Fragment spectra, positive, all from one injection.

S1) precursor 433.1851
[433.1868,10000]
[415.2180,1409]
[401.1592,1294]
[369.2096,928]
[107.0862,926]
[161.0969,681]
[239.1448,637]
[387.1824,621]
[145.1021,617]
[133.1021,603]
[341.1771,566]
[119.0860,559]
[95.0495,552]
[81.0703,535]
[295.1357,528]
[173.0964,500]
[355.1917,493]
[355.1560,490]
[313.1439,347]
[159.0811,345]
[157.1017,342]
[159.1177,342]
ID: Low-mass fragments fit 119.0860 C9H11+, 107.0862 C8H11+, 95.0495 C6H7O+, 81.0703 C6H9+. No formula scored well. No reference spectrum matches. Observed at 465 s.

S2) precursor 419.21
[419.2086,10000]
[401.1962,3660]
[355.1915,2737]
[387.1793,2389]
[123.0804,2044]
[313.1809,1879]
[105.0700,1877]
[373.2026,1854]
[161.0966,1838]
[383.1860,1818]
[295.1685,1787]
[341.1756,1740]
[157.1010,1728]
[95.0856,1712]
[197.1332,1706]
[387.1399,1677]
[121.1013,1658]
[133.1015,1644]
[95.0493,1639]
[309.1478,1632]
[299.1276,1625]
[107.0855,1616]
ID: Low-mass fragments fit 133.1015 C10H13+, 123.0804 C8H11O+, 121.1013 C9H13+, 107.0855 C8H11+, 105.0700 C8H9+, 95.0856 C7H11+, 95.0493 C6H7O+. No formula scored well. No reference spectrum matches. Observed at 474 s.

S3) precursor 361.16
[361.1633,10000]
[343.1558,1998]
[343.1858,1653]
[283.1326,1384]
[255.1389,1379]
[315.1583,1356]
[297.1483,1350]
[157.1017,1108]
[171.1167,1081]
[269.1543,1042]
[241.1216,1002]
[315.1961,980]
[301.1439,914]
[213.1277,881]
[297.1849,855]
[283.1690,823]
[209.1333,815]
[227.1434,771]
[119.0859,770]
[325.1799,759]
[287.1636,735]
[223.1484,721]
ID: Reads as calcium adduct ion (CaC15H31NO4S+). Estimated probability 0.52. Observed at 460 s.

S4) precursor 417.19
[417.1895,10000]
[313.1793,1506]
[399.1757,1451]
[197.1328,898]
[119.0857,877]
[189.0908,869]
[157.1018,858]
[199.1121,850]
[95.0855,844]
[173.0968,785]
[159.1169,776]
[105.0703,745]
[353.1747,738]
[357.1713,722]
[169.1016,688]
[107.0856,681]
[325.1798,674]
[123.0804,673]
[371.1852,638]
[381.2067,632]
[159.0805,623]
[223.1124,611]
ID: Low-mass fragments fit 169.1016 C13H13+, 159.1169 C12H15+, 123.0804 C8H11O+, 119.0857 C9H11+, 107.0856 C8H11+, 105.0703 C8H9+, 95.0855 C7H11+. No formula scored well. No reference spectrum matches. Observed at 481 s.

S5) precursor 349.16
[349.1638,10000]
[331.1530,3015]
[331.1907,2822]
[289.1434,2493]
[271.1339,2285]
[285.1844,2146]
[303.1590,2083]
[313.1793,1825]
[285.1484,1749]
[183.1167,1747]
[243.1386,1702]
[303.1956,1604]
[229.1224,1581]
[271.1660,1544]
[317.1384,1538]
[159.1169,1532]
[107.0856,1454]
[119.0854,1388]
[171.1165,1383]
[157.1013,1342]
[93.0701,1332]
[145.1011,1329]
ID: Reads as calcium adduct ion (CaC14H31NO4S+). Estimated probability 0.60. Observed at 478 s.

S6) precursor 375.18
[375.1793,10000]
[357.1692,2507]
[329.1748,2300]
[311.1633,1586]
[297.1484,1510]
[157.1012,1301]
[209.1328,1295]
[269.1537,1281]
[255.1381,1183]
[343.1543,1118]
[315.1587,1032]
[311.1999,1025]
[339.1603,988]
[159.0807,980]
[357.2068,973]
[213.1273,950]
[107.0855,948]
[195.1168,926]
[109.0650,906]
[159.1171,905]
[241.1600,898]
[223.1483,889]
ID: Low-mass fragments fit 159.1171 C12H15+, 109.0650 C7H9O+, 107.0855 C8H11+. No formula scored well. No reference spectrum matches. Observed at 476 s.

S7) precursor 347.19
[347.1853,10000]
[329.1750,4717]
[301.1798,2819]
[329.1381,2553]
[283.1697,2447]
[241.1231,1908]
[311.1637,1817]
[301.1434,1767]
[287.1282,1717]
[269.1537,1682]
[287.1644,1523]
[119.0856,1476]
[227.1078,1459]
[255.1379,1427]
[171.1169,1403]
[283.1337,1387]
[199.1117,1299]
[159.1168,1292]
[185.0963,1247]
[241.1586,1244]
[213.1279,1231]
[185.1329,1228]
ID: Reads as calcium adduct ion (CaC16H34NO2Cl+). Estimated probability 0.62. Observed at 467 s.

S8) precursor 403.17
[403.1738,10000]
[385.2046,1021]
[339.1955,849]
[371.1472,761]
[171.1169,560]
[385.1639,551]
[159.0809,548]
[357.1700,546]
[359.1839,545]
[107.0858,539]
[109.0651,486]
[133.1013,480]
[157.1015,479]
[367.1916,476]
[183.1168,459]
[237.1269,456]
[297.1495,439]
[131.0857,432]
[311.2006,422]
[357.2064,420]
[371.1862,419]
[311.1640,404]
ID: Low-mass fragments fit 171.1169 C13H15+, 133.1013 C10H13+, 131.0857 C10H11+, 109.0651 C7H9O+, 107.0858 C8H11+. No formula scored well. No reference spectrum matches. Observed at 465 s.

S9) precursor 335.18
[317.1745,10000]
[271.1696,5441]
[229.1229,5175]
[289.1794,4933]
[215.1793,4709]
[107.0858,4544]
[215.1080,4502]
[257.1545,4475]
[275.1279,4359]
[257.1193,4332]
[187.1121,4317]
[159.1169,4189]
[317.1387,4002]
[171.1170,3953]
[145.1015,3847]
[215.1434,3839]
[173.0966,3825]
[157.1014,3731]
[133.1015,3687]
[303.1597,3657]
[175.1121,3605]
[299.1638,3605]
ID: Reads as calcium adduct ion (CaC14H33NO3S+). Estimated probability 0.63. Observed at 487 s.

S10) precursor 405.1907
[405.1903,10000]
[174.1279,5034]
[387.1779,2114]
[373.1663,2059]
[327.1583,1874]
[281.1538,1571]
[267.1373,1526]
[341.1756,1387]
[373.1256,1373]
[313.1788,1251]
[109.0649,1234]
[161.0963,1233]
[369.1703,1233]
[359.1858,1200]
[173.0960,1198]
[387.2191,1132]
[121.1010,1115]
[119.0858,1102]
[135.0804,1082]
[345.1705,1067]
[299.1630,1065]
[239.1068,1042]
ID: Low-mass fragments fit 174.1279 C12H16N+, 135.0804 C9H11O+, 121.1010 C9H13+, 119.0858 C9H11+, 109.0649 C7H9O+. No formula scored well. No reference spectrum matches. Observed at 469 s.

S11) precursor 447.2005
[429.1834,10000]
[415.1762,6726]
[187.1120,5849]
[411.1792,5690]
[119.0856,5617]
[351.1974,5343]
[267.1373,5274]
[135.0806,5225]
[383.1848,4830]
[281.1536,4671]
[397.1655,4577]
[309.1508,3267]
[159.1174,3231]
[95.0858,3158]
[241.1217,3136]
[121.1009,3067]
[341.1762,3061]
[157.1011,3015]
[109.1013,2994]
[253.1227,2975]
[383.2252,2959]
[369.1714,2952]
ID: Low-mass fragments fit 159.1174 C12H15+, 135.0806 C9H11O+, 121.1009 C9H13+, 119.0856 C9H11+, 109.1013 C8H13+, 95.0858 C7H11+. No formula scored well. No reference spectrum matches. Observed at 465 s.

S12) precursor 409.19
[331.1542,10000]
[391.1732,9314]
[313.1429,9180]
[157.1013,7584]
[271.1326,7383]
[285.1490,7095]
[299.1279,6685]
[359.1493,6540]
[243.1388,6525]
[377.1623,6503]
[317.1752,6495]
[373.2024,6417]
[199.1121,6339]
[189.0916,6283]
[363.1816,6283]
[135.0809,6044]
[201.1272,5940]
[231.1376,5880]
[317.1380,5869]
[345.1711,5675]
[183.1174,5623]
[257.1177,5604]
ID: Reads as calcium adduct ion (CaC17H36NO5Cl+). A better scan would help confirm this. Estimated probability 0.79. Observed at 468 s.

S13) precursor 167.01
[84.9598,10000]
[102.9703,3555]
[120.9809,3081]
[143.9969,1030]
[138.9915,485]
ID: Reads as calcium adduct ion (CaC3H8N2O2Na+). Estimated probability 0.86. Observed at 473 s.

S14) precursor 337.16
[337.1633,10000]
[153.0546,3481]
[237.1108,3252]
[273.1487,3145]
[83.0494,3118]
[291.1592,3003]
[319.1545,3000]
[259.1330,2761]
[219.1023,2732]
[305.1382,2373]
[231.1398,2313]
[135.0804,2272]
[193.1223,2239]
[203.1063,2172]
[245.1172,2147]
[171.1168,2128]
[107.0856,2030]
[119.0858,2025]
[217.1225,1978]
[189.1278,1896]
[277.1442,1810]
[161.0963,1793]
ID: Reads as calcium adduct ion (CaC13H31NO4S+). Estimated probability 0.55. Observed at 486 s.

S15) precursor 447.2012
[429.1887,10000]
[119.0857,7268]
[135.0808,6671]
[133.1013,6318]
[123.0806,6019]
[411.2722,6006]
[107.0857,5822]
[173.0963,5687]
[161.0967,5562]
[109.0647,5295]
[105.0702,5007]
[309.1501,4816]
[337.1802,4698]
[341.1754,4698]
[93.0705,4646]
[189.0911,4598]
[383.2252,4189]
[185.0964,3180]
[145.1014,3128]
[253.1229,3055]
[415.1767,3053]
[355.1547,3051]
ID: Low-mass fragments fit 135.0808 C9H11O+, 133.1013 C10H13+, 123.0806 C8H11O+, 119.0857 C9H11+, 109.0647 C7H9O+, 107.0857 C8H11+, 105.0702 C8H9+, 93.0705 C7H9+. No formula scored well. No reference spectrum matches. Observed at 460 s.

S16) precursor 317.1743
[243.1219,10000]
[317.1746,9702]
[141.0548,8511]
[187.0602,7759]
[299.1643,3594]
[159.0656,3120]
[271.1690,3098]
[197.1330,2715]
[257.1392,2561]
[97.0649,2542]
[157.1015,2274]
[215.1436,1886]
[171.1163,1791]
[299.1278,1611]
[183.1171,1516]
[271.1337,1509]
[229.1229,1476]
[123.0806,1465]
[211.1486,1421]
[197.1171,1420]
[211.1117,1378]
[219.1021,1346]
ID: Low-mass fragments fit 159.0656 C7H11O4+, 141.0548 C7H9O3+, 123.0806 C8H11O+, 97.0649 C6H9O+. No formula scored well. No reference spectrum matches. Observed at 462 s.

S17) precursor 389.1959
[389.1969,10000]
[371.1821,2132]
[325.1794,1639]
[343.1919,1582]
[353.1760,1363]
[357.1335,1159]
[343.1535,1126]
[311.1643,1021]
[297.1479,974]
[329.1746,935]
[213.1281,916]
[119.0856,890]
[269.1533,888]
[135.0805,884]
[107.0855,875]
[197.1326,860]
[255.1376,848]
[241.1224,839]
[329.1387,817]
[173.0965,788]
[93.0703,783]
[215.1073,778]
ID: Low-mass fragments fit 135.0805 C9H11O+, 119.0856 C9H11+, 107.0855 C8H11+, 93.0703 C7H9+. No formula scored well. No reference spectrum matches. Observed at 466 s.

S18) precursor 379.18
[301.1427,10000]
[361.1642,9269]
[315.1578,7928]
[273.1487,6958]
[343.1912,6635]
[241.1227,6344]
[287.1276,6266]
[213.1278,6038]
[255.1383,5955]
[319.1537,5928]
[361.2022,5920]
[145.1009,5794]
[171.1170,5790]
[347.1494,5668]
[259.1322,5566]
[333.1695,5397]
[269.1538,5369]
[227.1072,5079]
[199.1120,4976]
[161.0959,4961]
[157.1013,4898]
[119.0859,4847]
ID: Reads as calcium adduct ion (CaC16H34NO4Cl+). Estimated probability 0.55. Observed at 477 s.

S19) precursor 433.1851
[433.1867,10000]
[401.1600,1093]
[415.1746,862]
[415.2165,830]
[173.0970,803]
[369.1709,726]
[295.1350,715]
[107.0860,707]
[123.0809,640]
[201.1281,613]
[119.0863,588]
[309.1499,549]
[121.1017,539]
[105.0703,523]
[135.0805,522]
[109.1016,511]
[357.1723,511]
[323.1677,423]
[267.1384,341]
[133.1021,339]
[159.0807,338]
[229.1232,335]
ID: Low-mass fragments fit 135.0805 C9H11O+, 123.0809 C8H11O+, 121.1017 C9H13+, 109.1016 C8H13+, 107.0860 C8H11+, 105.0703 C8H9+. No formula scored well. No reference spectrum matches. Observed at 459 s.

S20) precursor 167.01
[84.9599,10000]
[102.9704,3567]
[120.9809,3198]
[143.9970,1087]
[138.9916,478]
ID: Reads as calcium adduct ion (CaC3H8N2O2Na+). Estimated probability 0.86. Observed at 486 s.

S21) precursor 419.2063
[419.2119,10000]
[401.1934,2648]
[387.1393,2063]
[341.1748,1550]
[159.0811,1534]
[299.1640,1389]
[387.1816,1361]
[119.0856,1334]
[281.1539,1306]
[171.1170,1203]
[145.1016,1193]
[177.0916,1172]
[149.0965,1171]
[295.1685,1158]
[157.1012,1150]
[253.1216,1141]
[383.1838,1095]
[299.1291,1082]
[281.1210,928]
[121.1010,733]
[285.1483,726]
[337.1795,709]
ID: Low-mass fragments fit 171.1170 C13H15+, 149.0965 C10H13O+, 121.1010 C9H13+, 119.0856 C9H11+. No formula scored well. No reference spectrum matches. Observed at 487 s.

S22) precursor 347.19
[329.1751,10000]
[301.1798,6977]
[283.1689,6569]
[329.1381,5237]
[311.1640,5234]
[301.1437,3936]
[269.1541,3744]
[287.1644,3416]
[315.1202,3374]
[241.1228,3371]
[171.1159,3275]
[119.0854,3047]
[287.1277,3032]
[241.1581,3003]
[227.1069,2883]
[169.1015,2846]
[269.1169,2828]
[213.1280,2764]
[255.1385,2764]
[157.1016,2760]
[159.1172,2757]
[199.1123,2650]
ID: Reads as calcium adduct ion (CaC16H34NO2Cl+). Estimated probability 0.62. Observed at 459 s.

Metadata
Source given for the study: environmental samples
Instrument: Q Exactive
Study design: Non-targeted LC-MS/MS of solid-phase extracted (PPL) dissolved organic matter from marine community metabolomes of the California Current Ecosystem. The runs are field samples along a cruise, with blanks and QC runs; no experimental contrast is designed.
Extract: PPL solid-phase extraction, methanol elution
Latitude and longitude as deposited: 34.85 N, 121.53 W
Material: seawater dissolved organic matter
Method: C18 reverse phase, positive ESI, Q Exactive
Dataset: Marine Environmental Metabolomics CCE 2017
